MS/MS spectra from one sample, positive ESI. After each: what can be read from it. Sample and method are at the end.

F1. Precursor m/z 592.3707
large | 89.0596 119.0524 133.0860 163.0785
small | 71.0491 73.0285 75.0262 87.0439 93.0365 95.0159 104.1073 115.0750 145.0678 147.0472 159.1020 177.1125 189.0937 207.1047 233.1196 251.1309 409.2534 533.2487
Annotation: Fragments with one fitting formula: 159.1020 C8H15O3+, 133.0860 C6H13O3+, 115.0750 C6H11O2+, 104.1073 C5H14NO+, 89.0596 C4H9O2+, 87.0439 C4H7O2+, 73.0285 C3H5O2+. tR 723 s.

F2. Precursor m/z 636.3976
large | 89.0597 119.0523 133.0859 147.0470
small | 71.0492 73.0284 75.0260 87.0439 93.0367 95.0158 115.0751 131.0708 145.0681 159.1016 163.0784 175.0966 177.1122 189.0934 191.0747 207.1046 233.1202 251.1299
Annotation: Fragments with one fitting formula: 159.1016 C8H15O3+, 133.0859 C6H13O3+, 131.0708 C6H11O3+, 115.0751 C6H11O2+, 89.0597 C4H9O2+, 87.0439 C4H7O2+, 73.0284 C3H5O2+, 71.0492 C4H7O+. tR 728 s.

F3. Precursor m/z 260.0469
large | 105.0335 [C7H5O+] 132.0444 [C8H6NO+] 260.0471 [precursor]
small | 154.0053 [C7H5ClNO+] 232.0511
Annotation: C14H11ClNO2+; most likely C14H10ClNO2 as [M+H]+. No structure assigned. (p = 0.75). tR 729 s.
Ranked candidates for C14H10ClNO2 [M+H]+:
- 3-(5-chloro-2-hydroxyphenyl)-1,3-dihydroindol-2-one, O=C1Nc2ccccc2C1c1cc(Cl)ccc1O (0.08)
- O=C1NC(c2ccc(O)cc2Cl)c2ccccc21 (in silico) (0.07)
- other (0.85)

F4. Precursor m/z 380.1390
large | 85.0284 [C4H5O2+] 380.1385 [precursor]
small | 60.0810 [C3H10N+] 155.0624 285.0893 321.0656 [C13H13N4O4S+ (C3H9N lost)]
Annotation: Tentative composition C16H22N5O4S+. (p = 0.56). tR 730 s.
Ranked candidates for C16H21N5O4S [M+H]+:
- Cc1nc(C(=O)OC(CC(=O)[O-])C[N+](C)(C)C)c(-c2ccnc(N)n2)s1 (in silico) (0.19)
- other (0.81)

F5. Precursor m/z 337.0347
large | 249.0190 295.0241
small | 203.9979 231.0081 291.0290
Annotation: Candidate ion formulas, none certain: C12H15Cl2N2O5+ (score 0.71, explains 88%). The first would be C12H14Cl2N2O5 as [M+H]+. If C12H15Cl2N2O5+: fragments: 295.0241 C10H13Cl2N2O4+, 291.0290 C11H13Cl2N2O3+, 249.0190 C9H11Cl2N2O2+, 231.0081 C9H9Cl2N2O+, 203.9979 C8H8Cl2NO+. Losses from the precursor: C2H2O to 295.0241, CH2O2 to 291.0290. tR 731 s.

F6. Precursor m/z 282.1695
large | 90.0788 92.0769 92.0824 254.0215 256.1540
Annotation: Tentative composition C15H24NO4+. tR 737 s.

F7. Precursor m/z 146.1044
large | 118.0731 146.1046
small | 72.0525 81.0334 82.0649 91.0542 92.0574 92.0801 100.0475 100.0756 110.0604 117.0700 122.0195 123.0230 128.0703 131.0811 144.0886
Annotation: Tentative composition C11H13+. The selected precursor is its M+1 isotope peak. tR 738 s.

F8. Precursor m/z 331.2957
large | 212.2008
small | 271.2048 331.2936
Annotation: Candidate ion formulas, none certain: C18H39N2O3+ (score 0.19, explains 51%). tR 738 s.

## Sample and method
Source: Homo sapiens
Run details: method: LC-MS/MS positive, data-dependent MS2 setting IE1; material: vaginal fluid
Dataset: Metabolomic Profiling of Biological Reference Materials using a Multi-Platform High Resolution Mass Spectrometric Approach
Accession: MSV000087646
